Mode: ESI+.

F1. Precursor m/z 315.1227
- Strong: 105.0346 [C7H5O+ benzoyl], 149.0603 [C9H9O2+]
- Weak: 149.0152, 150.0628, 226.1070
Best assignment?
Likely Diethylene glycol dibenzoate, O=C(OCCOCCOC(=O)c1ccccc1)c1ccccc1 (C18H18O5, [M+H]+). Retention 269 s.
Ranked candidates for C18H18O5 [M+H]+: Diethylene glycol dibenzoate, O=C(OCCOCCOC(=O)c1ccccc1)c1ccccc1, p=0.84; something else, p=0.16

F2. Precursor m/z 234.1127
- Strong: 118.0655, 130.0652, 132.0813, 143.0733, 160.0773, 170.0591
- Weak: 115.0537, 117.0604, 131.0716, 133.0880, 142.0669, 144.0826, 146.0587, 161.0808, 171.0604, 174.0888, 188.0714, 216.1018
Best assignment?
Formula candidates: C13H16NO3+ 0.94. If right, neutral C13H15NO3, [M+H]+. If C13H16NO3+: main product ions: 216.1018 C13H14NO2+, 188.0714 C11H10NO2+, 132.0813 C9H10N+, 131.0716 C6H11O3+, 130.0652 C9H8N+, 118.0655 C8H8N+, 115.0537 C9H7+. Neutral losses: H2O to 216.1018. Retention 291 s.

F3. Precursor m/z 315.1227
- Strong: 105.0340 [C7H5O+ benzoyl], 149.0601 [C9H9O2+]
- Weak: 149.0188, 150.0641, 153.0198, 302.0432
Annotation?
Likely Diethylene glycol dibenzoate, O=C(OCCOCCOC(=O)c1ccccc1)c1ccccc1 (C18H18O5, [M+H]+). This scan alone may not settle the call. Retention 301 s.
Ranked candidates for C18H18O5 [M+H]+: Diethylene glycol dibenzoate, O=C(OCCOCCOC(=O)c1ccccc1)c1ccccc1, p=0.87; something else, p=0.13

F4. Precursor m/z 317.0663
- Strong: 105.0347 [C7H5O+], 149.0601 [C9H9O2+], 302.0440 [C15H10O7+•], 317.0655 [precursor]
- Weak: 106.0399, 149.0155, 150.0636, 153.0205, 217.0522, 228.0413, 229.0502, 245.0464, 246.0531, 257.0431, 273.0371, 274.0457, 285.0414 [C15H9O6+ loss of CH4O], 303.0480
What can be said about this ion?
Ion formula C16H13O7+; adduct and structure open. Likely class: Flavonoids. This scan alone may not settle the call. Retention 307 s.

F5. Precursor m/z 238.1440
- Strong: 136.1129 [C9H14N+], 178.1229 [C11H16NO+ loss of C2H4O2]
- Weak: 107.0754, 108.0826, 109.0656 [C7H9O+], 119.0858 [C9H11+], 121.0889, 135.1050, 137.0973 [C9H13O+], 137.1146, 148.0767 [C9H10NO+ loss of C4H10O2], 149.0803, 150.1292 [C10H16N+ loss of C3H4O3], 162.0917, 179.1273, 238.1434 [precursor]
Identity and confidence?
Ion C13H20NO3+, likely [M+H]+ of C13H19NO3; structure open. Retention 325 s.

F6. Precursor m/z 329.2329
- Strong: 105.0339 [C7H5O+], 149.0606 [C9H9O2+]
- Weak: 150.0642, 293.2150
What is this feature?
Ion C18H33O5+, likely [M+H]+ of C18H32O5; structure open. This scan alone may not settle the call. Retention 359 s.

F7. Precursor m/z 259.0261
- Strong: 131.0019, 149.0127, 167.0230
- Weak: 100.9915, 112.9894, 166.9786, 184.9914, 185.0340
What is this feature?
Reads as metal adduct ion. Retention 414 s.

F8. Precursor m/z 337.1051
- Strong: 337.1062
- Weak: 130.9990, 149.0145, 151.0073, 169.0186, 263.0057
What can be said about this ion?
Ion formula C18H18NaO5+; adduct and structure open. This ion alone may not settle the call. Retention 423 s.

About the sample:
Source given for the study: food fermentation metagenome
Mass spectrometer: maXis
Preparation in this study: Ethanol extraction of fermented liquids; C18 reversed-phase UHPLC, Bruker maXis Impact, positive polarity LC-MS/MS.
Study design: Untargeted LC-MS/MS metabolomics of commercial and homemade fermented beverages and related liquid foods (beer, wine, kombucha, spirits, kefir and others) from the Global FoodOmics project. Samples differ by product type and there is no experimental intervention.
Extract: ethanol
Method: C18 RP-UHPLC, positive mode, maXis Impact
Dataset: GFOP - Food - Plate3 fermentedLQ
Repository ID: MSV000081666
